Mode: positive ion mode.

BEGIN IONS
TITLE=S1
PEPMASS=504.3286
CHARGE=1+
375.176 100 C21H28O4P+
431.239 71 C25H36O4P+
487.302 27 C29H44O4P+
319.112 6 C17H20O4P+
END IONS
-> Tentative composition C29H47NO4P+. RT 19.3 min.
Ranked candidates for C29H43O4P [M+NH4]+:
CC(C)(C)c1cc2c(c(C(C)(C)C)c1)OP(=O)(O)Oc1c(cc(C(C)(C)C)cc1C(C)(C)C)C2 (0.47)
other (0.53)

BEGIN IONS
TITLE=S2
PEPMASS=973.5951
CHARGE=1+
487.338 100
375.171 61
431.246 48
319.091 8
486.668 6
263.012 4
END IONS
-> Ion C58H87O8P2+, likely [2M+H]+ of C29H43O4P; structure open. This ion alone may not settle the call. RT 19.3 min.

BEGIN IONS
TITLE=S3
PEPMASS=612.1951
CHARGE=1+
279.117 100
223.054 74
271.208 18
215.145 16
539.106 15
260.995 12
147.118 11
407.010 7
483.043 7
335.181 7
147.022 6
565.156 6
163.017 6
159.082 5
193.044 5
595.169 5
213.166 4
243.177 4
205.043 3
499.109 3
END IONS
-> Ranked ion formulas (unconfirmed): C22H34N3O17+, score 0.27. RT 19.4 min.

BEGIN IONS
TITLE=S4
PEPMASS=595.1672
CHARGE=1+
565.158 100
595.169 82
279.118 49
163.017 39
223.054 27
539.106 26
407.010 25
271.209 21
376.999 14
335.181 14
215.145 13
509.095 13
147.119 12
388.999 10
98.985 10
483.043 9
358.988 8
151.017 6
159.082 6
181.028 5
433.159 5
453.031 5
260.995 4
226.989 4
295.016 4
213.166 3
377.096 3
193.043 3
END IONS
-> Mass differences fit CH2O to 565.158, C4H8 to 539.106. Ranked ion formulas (unconfirmed): C25H32NaO15+, score 0.20. RT 19.5 min.

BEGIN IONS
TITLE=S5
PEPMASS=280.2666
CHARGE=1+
245.229 100 C18H29+
263.240 99 C18H31O+
280.267 89 C18H34NO+ precursor
95.087 67 C7H11+
109.102 57 C8H13+
123.118 35 C9H15+
97.102 32 C7H13+
133.103 29 C10H13+
121.102 24 C9H13+
149.134 24 C11H17+
147.118 24 C11H15+
114.093 23 C6H12NO+
135.118 23 C10H15+
161.134 22
137.134 21 C10H17+
119.087 19 C9H11+
175.150 18
100.077 17 C5H10NO+
107.087 17 C8H11+
163.150 17 C12H19+
165.165 16 C12H21+
128.108 16 C7H14NO+
151.150 15 C11H19+
221.229 15 C16H29+
179.181 14 C13H23+
142.124 12 C8H16NO+
111.118 11 C8H15+
219.213 11 C16H27+
189.166 11
93.071 10 C7H9+
151.113 10 C10H15O+
111.082 9 C7H11O+
105.071 9 C8H9+
165.129 9 C11H17O+
184.171 8 C11H22NO+
137.097 8 C9H13O+
END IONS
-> A weak lead: FA 18:2 amide, C18H33NO, [M+H]+. RT 19.6 min.

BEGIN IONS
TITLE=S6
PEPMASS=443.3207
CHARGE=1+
397.315 100 C27H41O2+
443.321 65 C28H43O4+ precursor
235.172 15 C15H23O2+
425.310 14 C28H41O3+
189.166 12 C14H21+
327.236 10 C22H31O2+
177.166 8 C13H21+
351.309 6 C26H39+
355.267 6 C24H35O2+
209.156 6 C13H21O2+
163.150 5 C12H19+
223.172 5 C14H23O2+
187.150 4 C14H19+
161.134 4 C12H17+
261.188 4 C17H25O2+
249.188 4
379.304 4
399.330 3
341.252 3
309.261 3
259.172 3
203.182 3
END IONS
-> Ion C28H43O4+, likely [M+H]+ of C28H42O4; structure open. RT 19.7 min.

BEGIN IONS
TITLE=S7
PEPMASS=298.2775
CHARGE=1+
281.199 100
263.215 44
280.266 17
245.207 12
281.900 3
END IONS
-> Composition C18H36NO2+; not identified further. This scan alone may not settle the call. Much of the strong signal is not assigned to this ion. RT 19.7 min.

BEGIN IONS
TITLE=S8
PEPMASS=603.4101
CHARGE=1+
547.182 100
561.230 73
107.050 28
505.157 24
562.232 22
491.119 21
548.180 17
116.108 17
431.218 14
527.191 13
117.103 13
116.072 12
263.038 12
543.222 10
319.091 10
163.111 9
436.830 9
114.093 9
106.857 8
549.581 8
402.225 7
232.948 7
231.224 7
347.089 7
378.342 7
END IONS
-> Low-mass fragments fit 117.103 C5H13N2O+, 116.072 C5H10NO2+. RT 19.9 min.

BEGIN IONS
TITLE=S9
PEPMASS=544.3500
184.075 100 C5H15NO4P+
104.108 58 C5H14NO+
544.346 54 C28H51NO7P+ precursor
526.335 13 C28H49NO6P+
END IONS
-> Likely the lipid LPC 20:4 (C28H50NO7P, [M+H]+). RT 20.0 min.

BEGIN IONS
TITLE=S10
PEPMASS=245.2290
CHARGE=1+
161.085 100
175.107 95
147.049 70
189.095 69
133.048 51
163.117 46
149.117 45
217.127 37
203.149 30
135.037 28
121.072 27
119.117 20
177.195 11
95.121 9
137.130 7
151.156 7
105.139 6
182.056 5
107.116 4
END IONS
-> Composition C18H29+; not identified further. This scan alone may not settle the call. Much of the strong signal is not assigned to this ion. RT 20.3 min.

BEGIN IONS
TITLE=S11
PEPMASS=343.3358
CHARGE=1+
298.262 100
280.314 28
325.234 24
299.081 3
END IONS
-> Tentative composition C20H43N2O2+. This scan alone may not settle the call. RT 20.3 min.

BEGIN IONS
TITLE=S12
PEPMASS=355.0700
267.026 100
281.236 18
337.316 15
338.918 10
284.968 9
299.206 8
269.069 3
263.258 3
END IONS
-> Likely siloxane background ion. This scan alone may not settle the call. RT 20.3 min.

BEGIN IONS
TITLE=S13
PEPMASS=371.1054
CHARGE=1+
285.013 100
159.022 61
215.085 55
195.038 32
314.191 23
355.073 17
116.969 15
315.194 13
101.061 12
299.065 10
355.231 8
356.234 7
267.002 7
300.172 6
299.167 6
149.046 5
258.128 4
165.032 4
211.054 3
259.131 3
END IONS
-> Likely siloxane background ion. This scan alone may not settle the call. RT 20.3 min.

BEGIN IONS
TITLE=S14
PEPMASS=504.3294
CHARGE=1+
375.176 100 C21H28O4P+
431.239 80 C25H36O4P+
487.302 27 C29H44O4P+
319.113 7 C17H20O4P+
END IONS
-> Tentative composition C29H47NO4P+. RT 20.4 min.
Ranked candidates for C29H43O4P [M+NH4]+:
CC(C)(C)c1cc2c(c(C(C)(C)C)c1)OP(=O)(O)Oc1c(cc(C(C)(C)C)cc1C(C)(C)C)C2 (0.47)
other (0.53)

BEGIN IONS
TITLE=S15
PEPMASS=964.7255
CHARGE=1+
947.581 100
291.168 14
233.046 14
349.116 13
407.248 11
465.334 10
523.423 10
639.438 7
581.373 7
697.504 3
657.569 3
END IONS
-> Composition C48H102NO17+; not identified further. This scan alone may not settle the call. Much of the strong signal is not assigned to this ion. RT 20.6 min.

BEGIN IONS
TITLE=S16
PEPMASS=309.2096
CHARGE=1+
193.124 100 C12H17O2+
253.146 49 C14H21O4+
179.108 46 C11H15O2+
249.188 44 C16H25O2+
175.114 42 C12H15O+
221.120 40 C13H17O3+
277.183 31 C17H25O3+
137.061 24 C8H9O2+
115.040 23 C5H7O3+
133.103 19 C10H13+
165.056 18 C9H9O3+
309.207 17 C18H29O4+ precursor
161.098 17 C11H13O+
203.109 16
209.119 15 C12H17O3+
235.135 12 C14H19O3+
147.118 12 C11H15+
119.087 11 C9H11+
167.108 10 C10H15O2+
177.129 8 C12H17O+
207.140 8 C13H19O2+
281.214 7 C17H29O3+
135.118 7 C10H15+
207.104 7 C12H15O3+
197.083 6 C10H13O4+
95.087 5 C7H11+
123.045 5 C7H7O2+
225.150 5 C13H21O3+
109.102 5 C8H13+
121.102 5 C9H13+
217.125 5
291.198 5 C18H27O3+
221.191 4 C15H25O+
199.150 4 C15H19+
123.118 4 C9H15+
107.087 4 C8H11+
END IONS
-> Ion C18H29O4+, likely [M+H]+ of C18H28O4; structure open. RT 20.6 min.

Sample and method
Sample origin: Mus musculus
Instrument: LTQ Orbitrap Velos
Study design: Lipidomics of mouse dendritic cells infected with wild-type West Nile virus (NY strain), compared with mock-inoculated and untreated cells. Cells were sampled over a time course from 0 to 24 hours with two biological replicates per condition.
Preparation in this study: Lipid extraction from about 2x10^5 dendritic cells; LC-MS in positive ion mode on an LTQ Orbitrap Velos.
Treatment: West Nile virus wild type (WNV-NY)
Method: lipidomics, positive mode, LTQ Orbitrap Velos
Time: 12 h
Material: dendritic cells
Dataset: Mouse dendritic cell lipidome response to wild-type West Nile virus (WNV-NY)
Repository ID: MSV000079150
